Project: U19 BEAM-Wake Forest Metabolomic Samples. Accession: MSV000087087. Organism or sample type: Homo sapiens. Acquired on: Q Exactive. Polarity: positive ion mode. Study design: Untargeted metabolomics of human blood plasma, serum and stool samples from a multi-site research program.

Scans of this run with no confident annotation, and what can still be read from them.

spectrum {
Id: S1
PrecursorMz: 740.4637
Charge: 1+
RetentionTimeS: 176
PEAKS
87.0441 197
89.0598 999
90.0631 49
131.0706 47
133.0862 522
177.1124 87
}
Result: [M+NH4]+ of C32H66O17, probably HO-PEG16-OH, OCCOCCOCCOCCOCCOCCOCCOCCOCCOCCOCCOCCOCCOCCOCCOCCO. Likely class: Organooxygen compounds. (p = 0.84).
Possible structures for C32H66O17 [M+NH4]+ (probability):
- HO-PEG16-OH, OCCOCCOCCOCCOCCOCCOCCOCCOCCOCCOCCOCCOCCOCCOCCOCCO 0.84
- other 0.16
Assigned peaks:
- 87.0441 C4H7O2+
- 89.0598 C4H9O2+
- 131.0706 C6H11O3+
- 133.0862 C6H13O3+
- 177.1124 C8H17O4+

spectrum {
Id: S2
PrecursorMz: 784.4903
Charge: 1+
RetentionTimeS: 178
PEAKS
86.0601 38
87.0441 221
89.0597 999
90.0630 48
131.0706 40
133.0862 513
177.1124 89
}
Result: [M+NH4]+ of C34H70O18, probably HO-PEG17-OH, OCCOCCOCCOCCOCCOCCOCCOCCOCCOCCOCCOCCOCCOCCOCCOCCOCCO. Likely class: Organooxygen compounds. (p = 0.87).
Possible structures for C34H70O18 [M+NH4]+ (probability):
- HO-PEG17-OH, OCCOCCOCCOCCOCCOCCOCCOCCOCCOCCOCCOCCOCCOCCOCCOCCOCCO 0.87
- other 0.13
Assigned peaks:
- 87.0441 C4H7O2+
- 89.0597 C4H9O2+
- 133.0862 C6H13O3+
- 177.1124 C8H17O4+

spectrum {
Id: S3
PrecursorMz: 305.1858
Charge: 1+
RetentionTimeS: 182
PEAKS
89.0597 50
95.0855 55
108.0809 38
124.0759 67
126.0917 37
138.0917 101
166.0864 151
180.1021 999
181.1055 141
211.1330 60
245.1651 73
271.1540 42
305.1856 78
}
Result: Composition C17H25N2O3+; not identified further. This scan alone may not settle the call. (p = 0.96).
Assigned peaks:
- 95.0855 C7H11+
- 124.0759 C7H10NO+
- 138.0917 C8H12NO+
- 166.0864 C9H12NO2+
- 180.1021 C10H14NO2+
- 211.1330 C12H19O3+
- 245.1651 C15H21N2O+
- 305.1856 C17H25N2O3+ (precursor)

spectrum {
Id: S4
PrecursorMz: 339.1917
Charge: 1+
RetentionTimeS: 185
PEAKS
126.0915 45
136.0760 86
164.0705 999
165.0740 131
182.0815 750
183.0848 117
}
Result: Ion formula probably C17H27N2O5+. This ion alone may not settle the call. (p = 0.60).
Assigned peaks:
- 126.0915 C7H12NO+
- 136.0760 C8H10NO+
- 164.0705 C9H10NO2+
- 182.0815 C9H12NO3+

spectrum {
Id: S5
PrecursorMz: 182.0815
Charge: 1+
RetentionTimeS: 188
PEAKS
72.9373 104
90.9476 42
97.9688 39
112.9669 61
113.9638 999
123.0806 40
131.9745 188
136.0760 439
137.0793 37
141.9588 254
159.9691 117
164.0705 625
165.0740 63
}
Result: Ion formula probably C9H12NO3+. Much of the strong signal is not assigned to this ion.

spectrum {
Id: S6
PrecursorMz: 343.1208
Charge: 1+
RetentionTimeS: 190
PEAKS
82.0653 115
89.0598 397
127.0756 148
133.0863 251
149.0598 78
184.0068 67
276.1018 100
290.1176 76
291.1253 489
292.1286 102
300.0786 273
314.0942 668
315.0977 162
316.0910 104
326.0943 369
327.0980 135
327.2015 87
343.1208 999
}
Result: C19H20ClN2O2+; most likely C19H19ClN2O2 as [M+H]+. No structure assigned. (p = 0.75).
Possible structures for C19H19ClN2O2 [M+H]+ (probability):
- COc1ccc(C2NCCc3c2[nH]c2ccc(Cl)cc32)cc1OC 0.08
- Oc1cnc2c(c1)CCc1cc(Cl)cc(O)c1C2=C1CCNCC1 (in silico) 0.03
- Oc1cnc2c(c1)CCc1c(ccc(Cl)c1O)C2=C1CCNCC1 (in silico) 0.03
- COc1ccc(OC)c(C2NCCc3c2[nH]c2ccc(Cl)cc32)c1 0.03
- other 0.83
Assigned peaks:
- 82.0653 C5H8N+
- 127.0756 C7H11O2+
- 149.0598 C9H9O2+
- 276.1018 C15H17ClN2O+•
- 290.1176 C16H19ClN2O+•
- 300.0786 C17H15ClNO2+
- 314.0942 C18H17ClNO2+
- 326.0943 C19H17ClNO2+
- 343.1208 C19H20ClN2O2+ (precursor)

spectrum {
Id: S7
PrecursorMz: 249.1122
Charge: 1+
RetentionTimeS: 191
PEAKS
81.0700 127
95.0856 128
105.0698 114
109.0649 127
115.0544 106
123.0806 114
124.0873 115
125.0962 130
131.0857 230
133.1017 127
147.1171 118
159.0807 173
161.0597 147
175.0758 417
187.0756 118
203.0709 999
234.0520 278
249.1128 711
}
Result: C14H17O4+; most likely C14H16O4 as [M+H]+. No structure assigned. (p = 0.72).
Assigned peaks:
- 81.0700 C6H9+
- 95.0856 C7H11+
- 105.0698 C8H9+
- 109.0649 C7H9O+
- 115.0544 C9H7+
- 123.0806 C8H11O+
- 125.0962 C8H13O+
- 131.0857 C10H11+
- 133.1017 C10H13+
- 147.1171 C11H15+
- 159.0807 C11H11O+
- 161.0597 C10H9O2+
- 175.0758 C11H11O2+
- 187.0756 C12H11O2+
- 203.0709 C12H11O3+
- 249.1128 C14H17O4+ (precursor)

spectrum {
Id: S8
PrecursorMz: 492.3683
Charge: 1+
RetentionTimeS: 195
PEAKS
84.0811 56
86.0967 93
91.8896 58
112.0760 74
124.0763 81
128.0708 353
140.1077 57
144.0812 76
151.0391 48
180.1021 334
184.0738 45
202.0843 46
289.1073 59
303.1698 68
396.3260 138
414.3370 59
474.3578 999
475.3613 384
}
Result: Ion formula probably C29H50NO5+. (p = 0.82).
Assigned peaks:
- 84.0811 C5H10N+
- 86.0967 C5H12N+
- 112.0760 C6H10NO+
- 124.0763 C7H10NO+
- 128.0708 C6H10NO2+
- 140.1077 C8H14NO+
- 144.0812 C10H10N+
- 151.0391 C8H7O3+
- 180.1021 C10H14NO2+
- 396.3260 C27H42NO+
- 414.3370 C27H44NO2+
- 474.3578 C29H48NO4+

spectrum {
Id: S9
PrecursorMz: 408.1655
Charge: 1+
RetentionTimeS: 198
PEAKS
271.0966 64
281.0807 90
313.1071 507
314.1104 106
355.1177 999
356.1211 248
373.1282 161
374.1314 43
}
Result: Tentatively COc1cc(CCC(=O)O)cc(-c2cc(CCC(=O)O)cc(OC)c2O)c1O (C20H22O8, [M+NH4]+). Likely class: Phenylpropanoic acids. (p = 0.64).
Possible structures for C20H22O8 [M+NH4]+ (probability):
- COc1cc(CCC(=O)O)cc(-c2cc(CCC(=O)O)cc(OC)c2O)c1O 0.64
- other 0.36
Assigned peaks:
- 271.0966 C16H15O4+
- 281.0807 C17H13O4+
- 313.1071 C18H17O5+
- 355.1177 C20H19O6+
- 373.1282 C20H21O7+

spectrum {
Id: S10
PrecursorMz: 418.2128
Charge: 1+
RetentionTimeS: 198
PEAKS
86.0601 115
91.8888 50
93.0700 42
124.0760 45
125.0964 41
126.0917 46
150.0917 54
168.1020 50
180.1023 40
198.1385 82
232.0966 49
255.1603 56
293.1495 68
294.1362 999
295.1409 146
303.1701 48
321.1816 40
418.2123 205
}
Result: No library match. Candidate ion formulas, none certain: C25H28N3O3+, score 0.41. By mass alone: 150.0917 C9H12NO+, 86.0601 C4H8NO+.

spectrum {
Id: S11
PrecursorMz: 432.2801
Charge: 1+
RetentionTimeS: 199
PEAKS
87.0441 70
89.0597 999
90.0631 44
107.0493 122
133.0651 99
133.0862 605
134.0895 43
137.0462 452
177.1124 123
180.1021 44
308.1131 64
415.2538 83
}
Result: [M+NH4]+ of C18H38O10, probably Nonaethylene glycol, OCCOCCOCCOCCOCCOCCOCCOCCOCCO. Likely class: Organooxygen compounds. (p = 0.83).
Possible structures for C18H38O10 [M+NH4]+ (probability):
- Nonaethylene glycol, OCCOCCOCCOCCOCCOCCOCCOCCOCCO 0.83
- other 0.17
Assigned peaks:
- 87.0441 C4H7O2+
- 89.0597 C4H9O2+
- 107.0493 C7H7O+
- 133.0651 C9H9O+
- 133.0862 C6H13O3+
- 177.1124 C8H17O4+
- 180.1021 C10H14NO2+
- 415.2538 C18H39O10+

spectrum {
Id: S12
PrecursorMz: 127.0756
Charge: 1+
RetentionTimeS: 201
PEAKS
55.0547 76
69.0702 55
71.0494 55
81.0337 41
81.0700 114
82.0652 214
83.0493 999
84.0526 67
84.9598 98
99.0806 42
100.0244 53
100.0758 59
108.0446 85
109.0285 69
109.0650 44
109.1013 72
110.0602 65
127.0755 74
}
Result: Composition C7H11O2+; not identified further. This scan alone may not settle the call. (p = 0.98).
Possible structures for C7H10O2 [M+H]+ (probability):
- 5-methyl-3-oxohex-4-enal, CC(C)=CC(=O)CC=O 0.15
- ethenyl 3-methylbut-2-enoate, C=COC(=O)C=C(C)C 0.07
- other 0.78
Assigned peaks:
- 55.0547 C4H7+
- 69.0702 C5H9+
- 71.0494 C4H7O+
- 81.0337 C5H5O+
- 81.0700 C6H9+
- 83.0493 C5H7O+
- 99.0806 C6H11O+
- 109.0650 C7H9O+
- 127.0755 C7H11O2+ (precursor)

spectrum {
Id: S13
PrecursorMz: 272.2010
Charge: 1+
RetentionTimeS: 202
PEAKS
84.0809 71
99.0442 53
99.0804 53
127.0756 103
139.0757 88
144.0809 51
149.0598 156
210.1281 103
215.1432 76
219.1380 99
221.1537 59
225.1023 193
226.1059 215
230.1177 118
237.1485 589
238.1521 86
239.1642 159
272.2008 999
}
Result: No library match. No confident formula. By mass alone: 144.0809 C10H10N+, 99.0804 C6H11O+, 84.0809 C5H10N+.

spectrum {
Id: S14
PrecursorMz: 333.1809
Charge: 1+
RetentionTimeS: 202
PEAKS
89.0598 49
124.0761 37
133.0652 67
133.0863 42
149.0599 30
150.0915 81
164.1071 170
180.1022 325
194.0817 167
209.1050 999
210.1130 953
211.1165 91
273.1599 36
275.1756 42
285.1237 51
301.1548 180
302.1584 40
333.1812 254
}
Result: Ion formula probably C18H25N2O4+. (p = 0.52).
Assigned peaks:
- 133.0652 C9H9O+
- 150.0915 C9H12NO+
- 164.1071 C10H14NO+
- 180.1022 C10H14NO2+
- 194.0817 C10H12NO3+
- 209.1050 C11H15NO3+•
- 210.1130 C11H16NO3+
- 275.1756 C16H23N2O2+
- 285.1237 C16H17N2O3+
- 301.1548 C17H21N2O3+
- 333.1812 C18H25N2O4+ (precursor)

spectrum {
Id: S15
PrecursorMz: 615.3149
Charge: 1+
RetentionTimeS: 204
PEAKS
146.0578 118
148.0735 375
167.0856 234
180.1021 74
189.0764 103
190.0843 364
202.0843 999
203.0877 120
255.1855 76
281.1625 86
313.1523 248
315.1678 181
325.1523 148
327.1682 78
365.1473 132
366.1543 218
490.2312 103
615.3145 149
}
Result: Tentatively Urobilinogen, CCC1=C(C)C(Cc2[nH]c(Cc3[nH]c(CC4NC(=O)C(C)=C4CC)c(C)c3CCC(=O)O)c(CCC(=O)O)c2C)NC1=O (C33H44N4O6, [M+Na]+). Likely class: Tetrapyrroles and derivatives. (p = 0.63).
Possible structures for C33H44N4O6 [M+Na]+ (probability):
- Urobilinogen, CCC1=C(C)C(Cc2[nH]c(Cc3[nH]c(CC4NC(=O)C(C)=C4CC)c(C)c3CCC(=O)O)c(CCC(=O)O)c2C)NC1=O 0.63
- CCC1=C(C)C(Cc2[nH]c(Cc3[nH]c(CC4NC(=O)C(CC)=C4C)c(C)c3CCC(=O)O)c(CCC(=O)O)c2C)NC1=O 0.04
- other 0.33
Assigned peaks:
- 146.0578 C7H9NNaO+
- 148.0735 C7H11NNaO+
- 167.0856 C13H11+
- 180.1021 C10H14NO2+
- 190.0843 C9H13NNaO2+
- 202.0843 C10H13NNaO2+
- 255.1855 C17H23N2+
- 281.1625 C16H22N2NaO+
- 313.1523 C16H22N2NaO3+
- 315.1678 C16H24N2NaO3+
- 325.1523 C17H22N2NaO3+
- 327.1682 C17H24N2NaO3+
- 365.1473 C19H22N2NaO4+
- 366.1543 C16H22N4O6+•
- 490.2312 C26H33N3NaO5+
- 615.3145 C33H44N4NaO6+ (precursor)
